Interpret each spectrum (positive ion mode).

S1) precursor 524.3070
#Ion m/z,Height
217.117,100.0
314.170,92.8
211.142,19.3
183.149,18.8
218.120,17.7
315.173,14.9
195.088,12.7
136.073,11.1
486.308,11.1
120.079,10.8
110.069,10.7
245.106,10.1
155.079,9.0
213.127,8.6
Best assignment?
C25H42N5O7+; most likely C25H41N5O7 as [M+H]+. No structure assigned. Likely class: Polypeptides. A better scan would help confirm this. Observed at 163 s.
Peak formulas, by exact mass: 314.170: C14H24N3O5+; 217.117: C9H17N2O4+; 213.127: C15H17O+; 211.142: C11H19N2O2+; 183.149: C10H19N2O+; 120.079: C8H10N+
Structure candidates for C25H41N5O7 [M+H]+, most likely first: CCC(C)C(NC(=O)C1CCCN1)C(=O)N1CCCC1C(=O)N1CCCC1C(=O)NC(C(=O)O)C(C)O (in silico), p=0.08; CC(C)CC(NC(=O)C1CCCN1)C(=O)N1CCCC1C(=O)N1CCCC1C(=O)NC(C(=O)O)C(C)O (in silico), p=0.03; something else, p=0.89

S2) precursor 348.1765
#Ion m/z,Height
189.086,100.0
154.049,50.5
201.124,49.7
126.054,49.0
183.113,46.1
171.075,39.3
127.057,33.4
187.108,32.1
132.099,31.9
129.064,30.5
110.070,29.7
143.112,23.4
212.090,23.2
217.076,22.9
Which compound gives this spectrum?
C14H26N3O7+; most likely C14H25N3O7 as [M+H]+. No structure assigned. A better scan would help confirm this. Observed at 55 s.
Peak formulas, by exact mass: 212.090: C10H14NO4+; 201.124: C9H17N2O3+; 189.086: C7H13N2O4+; 187.108: C8H15N2O3+; 183.113: C9H15N2O2+; 171.075: C7H11N2O3+; 154.049: C7H8NO3+; 129.064: C5H9N2O2+; 126.054: C6H8NO2+; 110.070: C5H8N3+
Structure candidates for C14H25N3O7 [M+H]+, most likely first: Ser-Glu-Ile, CCC(C)C(NC(=O)C(CCC(=O)O)NC(=O)C(N)CO)C(=O)O, p=0.07; Ser-Glu-Leu, CC(C)CC(NC(=O)C(CCC(=O)O)NC(=O)C(N)CO)C(=O)O, p=0.03; something else, p=0.90

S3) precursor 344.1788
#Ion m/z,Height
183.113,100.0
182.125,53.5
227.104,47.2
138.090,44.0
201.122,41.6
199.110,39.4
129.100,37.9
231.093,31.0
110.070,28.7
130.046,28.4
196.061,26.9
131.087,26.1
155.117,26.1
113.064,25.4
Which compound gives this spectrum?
Best ion formula, uncertain: C15H26N3O6+. This spectrum alone may not be enough to confirm it. Observed at 49 s.
Peak formulas, by exact mass: 227.104: C10H15N2O4+; 201.122: C9H17N2O3+; 199.110: C14H15O+; 196.061: C9H10NO4+; 183.113: C9H15N2O2+; 155.117: C8H15N2O+; 138.090: C8H12NO+; 131.087: C10H11+; 110.070: C5H8N3+
Structure candidates for C15H25N3O6 [M+H]+, most likely first: Val-Glu-Pro, CC(C)C(N)C(=O)NC(CCC(=O)O)C(=O)N1CCCC1C(=O)O, p=0.45; Glu-Val-Pro, CC(C)C(NC(=O)C(N)CCC(=O)O)C(=O)N1CCCC1C(=O)O, p=0.05; something else, p=0.50

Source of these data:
Listed for the study as a whole: Homo sapiens, Rattus norvegicus
Acquired on: maXis
Preparation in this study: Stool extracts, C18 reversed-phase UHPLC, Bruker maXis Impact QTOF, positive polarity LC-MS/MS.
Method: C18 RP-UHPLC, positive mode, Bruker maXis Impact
Material: stool
Dataset: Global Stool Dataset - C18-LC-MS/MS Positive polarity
